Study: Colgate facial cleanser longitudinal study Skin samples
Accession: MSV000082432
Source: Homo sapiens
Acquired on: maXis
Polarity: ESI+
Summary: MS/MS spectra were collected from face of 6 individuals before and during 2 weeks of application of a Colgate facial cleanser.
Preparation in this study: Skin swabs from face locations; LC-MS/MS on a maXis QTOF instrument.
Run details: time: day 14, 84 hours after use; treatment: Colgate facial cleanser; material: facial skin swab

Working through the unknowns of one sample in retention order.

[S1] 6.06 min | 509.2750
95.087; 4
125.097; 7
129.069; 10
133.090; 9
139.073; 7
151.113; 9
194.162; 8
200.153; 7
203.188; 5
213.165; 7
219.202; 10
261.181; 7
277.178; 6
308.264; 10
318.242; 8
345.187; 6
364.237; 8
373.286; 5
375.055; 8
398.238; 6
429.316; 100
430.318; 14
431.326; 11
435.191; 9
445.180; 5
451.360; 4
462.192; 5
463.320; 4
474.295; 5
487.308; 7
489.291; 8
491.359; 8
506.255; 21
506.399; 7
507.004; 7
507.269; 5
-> Tentatively C12-alkyl-5-ethoxy-sulfate, CCCCCCCCCCCCOCCOCCOCCOCCOCCOS(=O)(=O)O or a related isomer (C22H46O9S, [M+Na]+). A better scan would help confirm this. Estimated probability 0.56.
Ranked candidates for C22H46O9S [M+Na]+: 0.56 C12-alkyl-5-ethoxy-sulfate, CCCCCCCCCCCCOCCOCCOCCOCCOCCOS(=O)(=O)O; 0.44 other
Annotated peaks: 125.097 = C8H13O+; 129.069 = C10H9+; 139.073 = C6H12NaO2+; 151.113 = C10H15O+; 213.165 = C16H21+; 429.316 = C22H46NaO6+ loss of SO3

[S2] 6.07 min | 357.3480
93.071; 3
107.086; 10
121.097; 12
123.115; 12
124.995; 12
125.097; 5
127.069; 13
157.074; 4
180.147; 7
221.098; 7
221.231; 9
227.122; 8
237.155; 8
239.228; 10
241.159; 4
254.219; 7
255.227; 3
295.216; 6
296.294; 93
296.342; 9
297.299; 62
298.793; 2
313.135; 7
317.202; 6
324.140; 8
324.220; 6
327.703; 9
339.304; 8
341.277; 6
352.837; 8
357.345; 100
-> C21H45N2O2+; most likely C21H44N2O2 as [M+H]+. No structure assigned. A better scan would help confirm this. Estimated probability 0.91.
Ranked candidates for C21H44N2O2 [M+H]+: 0.44 3-(hexadecanoylamino)-N,N-dimethylpropan-1-amine oxide, CCCCCCCCCCCCCCCC(=O)NCCC[N+](C)(C)[O-]; 0.04 N-[3-(2-hydroxyethylamino)propyl]hexadecanamide, CCCCCCCCCCCCCCCC(=O)NCCCNCCO; 0.03 N-[2-(2-hydroxyethylamino)ethyl]heptadecanamide, CCCCCCCCCCCCCCCCC(=O)NCCNCCO; 0.49 other
Annotated peaks: 107.086 = C8H11+; 121.097 = C4H13N2O2+; 125.097 = C8H13O+; 296.294 = C19H38NO+ loss of C2H7NO; 357.345 = C21H45N2O2+ precursor

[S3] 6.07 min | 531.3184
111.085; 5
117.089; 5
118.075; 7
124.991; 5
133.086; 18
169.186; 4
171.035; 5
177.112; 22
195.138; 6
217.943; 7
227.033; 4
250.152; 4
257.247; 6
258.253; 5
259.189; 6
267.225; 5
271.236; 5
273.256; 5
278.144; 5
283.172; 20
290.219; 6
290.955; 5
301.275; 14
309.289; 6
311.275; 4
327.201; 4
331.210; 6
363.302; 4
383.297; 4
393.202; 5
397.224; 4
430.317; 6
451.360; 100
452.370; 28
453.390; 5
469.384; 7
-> Tentative composition C24H51O10S+. Estimated probability 0.57.
Ranked candidates for C24H50O10S [M+H]+: 0.20 CCCCCCCCCCCCOCCOCCOCCOCCOCCOCCOS(=O)(=O)O; 0.80 other
Annotated peaks: 133.086 = C6H13O3+; 177.112 = C8H17O4+; 195.138 = C12H19O2+; 257.247 = C16H33O2+; 259.189 = C14H27O4+; 273.256 = C20H33+; 283.172 = C16H27O2S+; 301.275 = C18H37O3+; 451.360 = C24H51O7+ loss of SO3

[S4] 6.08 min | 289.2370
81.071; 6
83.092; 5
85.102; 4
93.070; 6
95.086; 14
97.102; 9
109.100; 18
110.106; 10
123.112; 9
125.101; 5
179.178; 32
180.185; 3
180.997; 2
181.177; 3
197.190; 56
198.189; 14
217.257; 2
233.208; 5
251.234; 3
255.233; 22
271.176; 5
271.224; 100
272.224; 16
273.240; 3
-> Composition C16H33O4+; not identified further. A better scan would help confirm this.

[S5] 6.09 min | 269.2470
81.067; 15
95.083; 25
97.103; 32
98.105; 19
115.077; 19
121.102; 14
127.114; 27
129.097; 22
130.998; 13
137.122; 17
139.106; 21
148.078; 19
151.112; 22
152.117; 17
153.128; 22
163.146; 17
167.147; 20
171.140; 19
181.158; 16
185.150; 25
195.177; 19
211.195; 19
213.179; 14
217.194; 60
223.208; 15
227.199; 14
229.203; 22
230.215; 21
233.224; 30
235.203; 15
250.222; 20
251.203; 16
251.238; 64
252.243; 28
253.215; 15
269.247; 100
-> Composition C17H33O2+; not identified further. Some main peaks are unassigned, so the spectrum may be mixed.

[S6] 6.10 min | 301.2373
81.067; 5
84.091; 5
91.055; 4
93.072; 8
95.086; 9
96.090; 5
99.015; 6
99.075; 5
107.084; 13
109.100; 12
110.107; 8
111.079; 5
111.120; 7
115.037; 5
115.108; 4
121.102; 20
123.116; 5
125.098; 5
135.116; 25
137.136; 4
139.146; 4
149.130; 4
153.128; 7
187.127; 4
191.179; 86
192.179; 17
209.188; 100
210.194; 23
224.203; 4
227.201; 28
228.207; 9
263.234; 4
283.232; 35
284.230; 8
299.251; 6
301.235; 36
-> C17H33O4+; most likely C17H32O4 as [M+H]+. No structure assigned. Likely class: Glycerolipids. Estimated probability 0.83.
Annotated peaks: 91.055 = C7H7+; 95.086 = C7H11+; 107.084 = C8H11+ loss of C9H22O4; 109.100 = C8H13+ loss of C9H20O4; 111.079 = C7H11O+ loss of C10H22O3; 121.102 = C9H13+ loss of C8H20O4; 123.116 = C9H15+ loss of C8H18O4; 135.116 = C10H15+ loss of C7H18O4; 153.128 = C10H17O+ loss of C7H16O3; 191.179 = C14H23+ loss of C3H10O4; 209.188 = C14H25O+ loss of C3H8O3; 227.201 = C14H27O2+ loss of C3H6O2; 301.235 = C17H33O4+ precursor

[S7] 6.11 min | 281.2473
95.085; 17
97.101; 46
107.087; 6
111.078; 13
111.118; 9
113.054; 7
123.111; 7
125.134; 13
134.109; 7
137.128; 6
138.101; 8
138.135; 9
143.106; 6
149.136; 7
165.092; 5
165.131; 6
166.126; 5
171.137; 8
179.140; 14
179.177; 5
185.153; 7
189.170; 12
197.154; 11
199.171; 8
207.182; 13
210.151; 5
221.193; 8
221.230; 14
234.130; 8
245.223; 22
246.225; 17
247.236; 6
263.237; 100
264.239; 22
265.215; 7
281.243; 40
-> Composition C18H33O2+; not identified further. Estimated probability 1.00.
Annotated peaks: 95.085 = C7H11+ loss of C11H22O2; 97.101 = C7H13+ loss of C11H20O2; 143.106 = C8H15O2+ loss of C10H18; 171.137 = C10H19O2+ loss of C8H14; 185.153 = C11H21O2+ loss of C7H12; 197.154 = C12H21O2+ loss of C6H12; 263.237 = C18H31O+ loss of H2O; 265.215 = C17H29O2+ loss of CH4

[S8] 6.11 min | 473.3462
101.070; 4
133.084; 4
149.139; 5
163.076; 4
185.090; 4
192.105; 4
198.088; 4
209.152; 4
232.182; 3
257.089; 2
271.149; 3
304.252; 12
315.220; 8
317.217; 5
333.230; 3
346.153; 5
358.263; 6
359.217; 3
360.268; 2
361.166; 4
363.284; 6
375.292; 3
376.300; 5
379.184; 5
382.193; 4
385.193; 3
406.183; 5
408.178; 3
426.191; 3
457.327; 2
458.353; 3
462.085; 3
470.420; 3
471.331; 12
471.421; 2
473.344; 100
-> Tentative composition C26H49O7+. A better scan would help confirm this.

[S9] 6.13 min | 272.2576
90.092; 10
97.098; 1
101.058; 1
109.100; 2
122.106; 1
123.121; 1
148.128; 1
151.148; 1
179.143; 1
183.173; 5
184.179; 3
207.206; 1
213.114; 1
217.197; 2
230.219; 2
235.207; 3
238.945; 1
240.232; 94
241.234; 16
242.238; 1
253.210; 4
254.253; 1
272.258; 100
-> C16H34NO2+; most likely C16H33NO2 as [M+H]+. No structure assigned. A better scan would help confirm this. Estimated probability 0.78.
Annotated peaks: 90.092 = C4H12NO+ loss of C12H22O; 183.173 = C12H23O+ loss of C4H11NO; 240.232 = C15H30NO+ loss of CH4O; 272.258 = C16H34NO2+ precursor

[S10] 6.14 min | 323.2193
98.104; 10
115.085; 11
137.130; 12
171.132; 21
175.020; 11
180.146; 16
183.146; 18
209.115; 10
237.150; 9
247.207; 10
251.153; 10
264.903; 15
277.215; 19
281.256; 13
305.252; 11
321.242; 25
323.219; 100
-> Tentative composition C19H31O4+. A better scan would help confirm this. Some main peaks are unassigned, so the spectrum may be mixed.

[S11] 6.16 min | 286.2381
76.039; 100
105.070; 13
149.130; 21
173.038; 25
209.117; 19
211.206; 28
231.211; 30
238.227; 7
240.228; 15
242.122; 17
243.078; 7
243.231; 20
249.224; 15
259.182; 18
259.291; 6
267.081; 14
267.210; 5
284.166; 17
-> Neutral losses: C2H5NO2 to 211.206. Fragments with one fitting formula: 76.039 C2H6NO2+. Formula candidates: C16H32NO3+, score 0.43.

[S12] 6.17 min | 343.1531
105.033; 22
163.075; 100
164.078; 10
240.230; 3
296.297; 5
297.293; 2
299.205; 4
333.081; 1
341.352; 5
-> Tentatively Di(propylene glycol) dibenzoate, CC(COCC(C)OC(=O)c1ccccc1)OC(=O)c1ccccc1 (C20H22O5, [M+H]+). Likely class: Benzene and substituted derivatives. Estimated probability 0.61.
Ranked candidates for C20H22O5 [M+H]+: 0.61 Di(propylene glycol) dibenzoate, CC(COCC(C)OC(=O)c1ccccc1)OC(=O)c1ccccc1; 0.11 2-(2-benzoyloxypropoxy)propyl benzoate, CC(COC(=O)c1ccccc1)OCC(C)OC(=O)c1ccccc1; 0.10 3-(3-benzoyloxypropoxy)propyl benzoate, O=C(OCCCOCCCOC(=O)c1ccccc1)c1ccccc1; 0.09 2-(1-benzoyloxypropan-2-yloxy)propyl benzoate, CC(COC(=O)c1ccccc1)OC(C)COC(=O)c1ccccc1; 0.09 other
Annotated peaks: 105.033 = C7H5O+; 163.075 = C10H11O2+ loss of C10H12O3

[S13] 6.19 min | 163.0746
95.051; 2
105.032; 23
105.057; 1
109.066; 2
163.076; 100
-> Tentative composition C10H11O2+. A better scan would help confirm this.

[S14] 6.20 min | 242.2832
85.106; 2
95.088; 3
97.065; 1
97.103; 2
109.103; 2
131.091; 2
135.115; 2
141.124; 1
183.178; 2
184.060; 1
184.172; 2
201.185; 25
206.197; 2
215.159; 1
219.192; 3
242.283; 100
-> Tentative composition C16H36N+. A better scan would help confirm this.

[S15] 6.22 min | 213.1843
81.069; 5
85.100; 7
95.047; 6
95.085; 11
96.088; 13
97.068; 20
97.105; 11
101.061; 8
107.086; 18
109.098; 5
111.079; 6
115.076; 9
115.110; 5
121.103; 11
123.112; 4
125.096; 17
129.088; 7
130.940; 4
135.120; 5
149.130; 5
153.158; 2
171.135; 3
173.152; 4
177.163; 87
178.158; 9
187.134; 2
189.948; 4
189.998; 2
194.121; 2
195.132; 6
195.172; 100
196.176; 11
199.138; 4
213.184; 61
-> Composition C13H25O2+; not identified further. A better scan would help confirm this.

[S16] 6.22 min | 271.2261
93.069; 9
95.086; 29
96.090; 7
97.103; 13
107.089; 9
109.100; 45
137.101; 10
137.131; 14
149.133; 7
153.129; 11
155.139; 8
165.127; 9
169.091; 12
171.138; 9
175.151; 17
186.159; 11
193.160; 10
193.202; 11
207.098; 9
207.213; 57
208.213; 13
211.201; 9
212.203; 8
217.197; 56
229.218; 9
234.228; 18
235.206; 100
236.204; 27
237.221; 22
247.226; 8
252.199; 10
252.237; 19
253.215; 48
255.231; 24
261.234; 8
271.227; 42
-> Composition C16H31O3+; not identified further.
